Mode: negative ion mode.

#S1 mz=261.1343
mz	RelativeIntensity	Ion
125.0973	63	C8H13O-
187.0977	100	C9H15O4- (C3H6O2 lost)
261.1344	61	precursor
ID: Composition C12H21O6-; not identified further. Likely class: Hydroxy acids and derivatives.

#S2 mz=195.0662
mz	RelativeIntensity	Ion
165.0556	100	C9H9O3- (CH2O lost)
166.0590	10
195.0662	41	precursor
ID: Ion C10H11O4-, likely [M-H]- of C10H12O4; structure open. This scan alone may not settle the call.

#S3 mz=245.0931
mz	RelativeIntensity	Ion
74.0245	44	C2H4NO2- glycinate
203.0825	76	C11H11N2O2- (C2H2O lost)
245.0930	100	precursor
ID: [M-H]- of C13H14N2O3, probably N-Acetyltryptophan, CC(=O)NC(Cc1c[nH]c2ccccc12)C(=O)O.
Structure candidates for C13H14N2O3 [M-H]-, most likely first: 87% N-Acetyltryptophan, CC(=O)NC(Cc1c[nH]c2ccccc12)C(=O)O; 13% not listed

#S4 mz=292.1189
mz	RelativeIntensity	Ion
176.0353	83	C9H6NO3-
192.0666	21	C10H10NO3-
292.1191	100	precursor
ID: Ion C15H18NO5-, likely [M-H]- of C15H19NO5; structure open.

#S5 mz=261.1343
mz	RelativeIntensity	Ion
125.0972	68	C8H13O-
187.0976	100	C9H15O4- (C3H6O2 lost)
261.1350	56	precursor
ID: Composition C12H21O6-; not identified further.

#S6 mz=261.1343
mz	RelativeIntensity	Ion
125.0974	66	C8H13O-
187.0978	100	C9H15O4- (C3H6O2 lost)
261.1350	66	precursor
ID: Composition C12H21O6-; not identified further.

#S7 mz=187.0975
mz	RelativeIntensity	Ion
97.0658	5	C6H9O- (C3H6O3 lost)
125.0972	100	C8H13O- (CH2O3 lost)
187.0977	71	precursor
ID: Best structure, with high confidence: Azelaic acid, O=C(O)CCCCCCCC(=O)O (C9H16O4, [M-H]-).
Structure candidates for C9H16O4 [M-H]-, most likely first: 91% Azelaic acid, O=C(O)CCCCCCCC(=O)O; 9% not listed

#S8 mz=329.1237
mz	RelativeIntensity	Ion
151.0764	16	C9H11O2-
177.0557	69	C10H9O3-
195.0663	100	C10H11O4-
ID: Composition C15H21O8-; not identified further.

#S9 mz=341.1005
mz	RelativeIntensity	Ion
78.9589	100	O3P-
152.9960	53	C3H6O5P-
341.1007	89	precursor
ID: Tentatively the lipid LPA 9:1;O2 (C12H23O9P, [M-H]-).

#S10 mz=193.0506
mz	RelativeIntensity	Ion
177.0194	12	C9H5O4- (CH4 lost)
178.0273	41	C9H6O4-•
193.0508	100	precursor
ID: Ion C10H9O4-, likely [M-H]- of C10H10O4; structure open.

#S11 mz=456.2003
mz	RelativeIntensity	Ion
171.1028	66	C9H15O3-
224.0692	5	C7H15NO5P-
396.1793	100	C16H31NO8P- (C2H4O2 lost)
456.2026	16	precursor
ID: Tentatively the lipid LPC 9:1;O (C17H34NO8P, [M+HCOO]-).

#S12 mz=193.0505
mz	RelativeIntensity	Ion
177.0195	7	C9H5O4- (CH4 lost)
178.0274	27	C9H6O4-•
193.0508	100	precursor
ID: Ion C10H9O4-, likely [M-H]- of C10H10O4; structure open.

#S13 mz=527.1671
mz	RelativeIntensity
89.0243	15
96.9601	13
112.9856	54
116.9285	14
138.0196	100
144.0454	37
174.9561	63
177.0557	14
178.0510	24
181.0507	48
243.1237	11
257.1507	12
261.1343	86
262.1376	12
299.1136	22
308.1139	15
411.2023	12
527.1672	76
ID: Fragments with one fitting formula: 89.0243 C3H5O3-.

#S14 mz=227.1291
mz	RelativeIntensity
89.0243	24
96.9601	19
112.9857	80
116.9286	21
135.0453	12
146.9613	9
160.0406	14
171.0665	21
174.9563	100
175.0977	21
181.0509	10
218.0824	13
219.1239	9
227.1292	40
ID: Mass differences fit C4H8 to 171.0665. Fragments with one fitting formula: 171.0665 C8H11O4-, 89.0243 C3H5O3-.

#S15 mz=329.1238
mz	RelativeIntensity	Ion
151.0764	13	C9H11O2-
177.0558	67	C10H9O3-
195.0664	100	C10H11O4-
ID: Composition C15H21O8-; not identified further.

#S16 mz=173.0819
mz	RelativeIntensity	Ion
83.0501	14	C5H7O- (C3H6O3 lost)
111.0816	100	C7H11O- (CH2O3 lost)
173.0820	42	precursor
ID: [M-H]- of C8H14O4, probably Suberic acid, O=C(O)CCCCCCC(=O)O. Likely class: Fatty Acyls.
Structure candidates for C8H14O4 [M-H]-, most likely first: 81% Suberic acid, O=C(O)CCCCCCC(=O)O; 19% not listed

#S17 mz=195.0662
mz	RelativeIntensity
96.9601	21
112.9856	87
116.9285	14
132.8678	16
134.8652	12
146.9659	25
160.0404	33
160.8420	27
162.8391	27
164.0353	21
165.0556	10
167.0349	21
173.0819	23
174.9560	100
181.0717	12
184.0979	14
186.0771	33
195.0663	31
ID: Ion C10H11O4-, likely [M-H]- of C10H12O4; structure open. Some main peaks are unassigned, so the spectrum may be mixed.

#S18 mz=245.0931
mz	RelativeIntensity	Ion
74.0245	38	C2H4NO2- glycinate
203.0826	66	C11H11N2O2- (C2H2O lost)
245.0932	100	precursor
ID: [M-H]- of C13H14N2O3, probably N-Acetyltryptophan, CC(=O)NC(Cc1c[nH]c2ccccc12)C(=O)O.
Structure candidates for C13H14N2O3 [M-H]-, most likely first: 87% N-Acetyltryptophan, CC(=O)NC(Cc1c[nH]c2ccccc12)C(=O)O; 13% not listed

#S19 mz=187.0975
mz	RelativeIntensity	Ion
97.0658	5	C6H9O- (C3H6O3 lost)
125.0970	100	C8H13O- (CH2O3 lost)
187.0973	72	precursor
ID: Best structure, with high confidence: Azelaic acid, O=C(O)CCCCCCCC(=O)O (C9H16O4, [M-H]-). Likely class: Fatty Acyls.
Structure candidates for C9H16O4 [M-H]-, most likely first: 91% Azelaic acid, O=C(O)CCCCCCCC(=O)O; 9% not listed

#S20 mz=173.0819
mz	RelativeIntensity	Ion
111.0816	100	C7H11O- (CH2O3 lost)
129.0922	7	C7H13O2- (CO2 lost)
173.0821	64	precursor
ID: Ion C8H13O4-, likely [M-H]- of C8H14O4; structure open.
Structure candidates for C8H14O4 [M-H]-, most likely first: 36% Suberic acid, O=C(O)CCCCCCC(=O)O; 3% 2-Ethyladipic acid, CCC(CCCC(=O)O)C(=O)O; 61% not listed

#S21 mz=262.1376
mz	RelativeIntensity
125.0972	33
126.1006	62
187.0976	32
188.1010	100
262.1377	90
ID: Composition C12H21O6-; not identified further. The selected precursor is its M+1 isotope peak.

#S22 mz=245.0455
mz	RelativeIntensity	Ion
145.0659	19	C10H9O- (C3O4 lost)
173.0608	21	C11H9O2- (C2O3 lost)
245.0455	100	precursor
ID: Ion C13H9O5-, likely [M-H]- of C13H10O5; structure open. This scan alone may not settle the call.
Structure candidates for C13H10O5 [M-H]-, most likely first: 7% Cc1cc(O)cc(O)c1C1=CC(=O)C(=O)C=C1O; 3% 2-(8-hydroxy-3-methyl-1,4-dioxonaphthalen-2-yl)acetic acid, CC1=C(CC(=O)O)C(=O)c2c(O)cccc2C1=O; 3% 5-hydroxy-4,7-dimethyl-2-oxochromene-6,8-dicarbaldehyde, Cc1c(C=O)c(O)c2c(C)cc(=O)oc2c1C=O; 87% not listed

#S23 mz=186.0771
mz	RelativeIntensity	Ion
125.0972	66
140.0354	91	C6H6NO3- (C2H6O lost)
186.0773	100	precursor
ID: Best ion formula, uncertain: C8H12NO4-.

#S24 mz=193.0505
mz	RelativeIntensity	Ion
177.0193	7	C9H5O4- (CH4 lost)
178.0272	28	C9H6O4-•
193.0506	100	precursor
ID: Ion C10H9O4-, likely [M-H]- of C10H10O4; structure open.

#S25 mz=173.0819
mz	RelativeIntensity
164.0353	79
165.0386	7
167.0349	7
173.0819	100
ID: Best ion formula, uncertain: C8H13O4-.
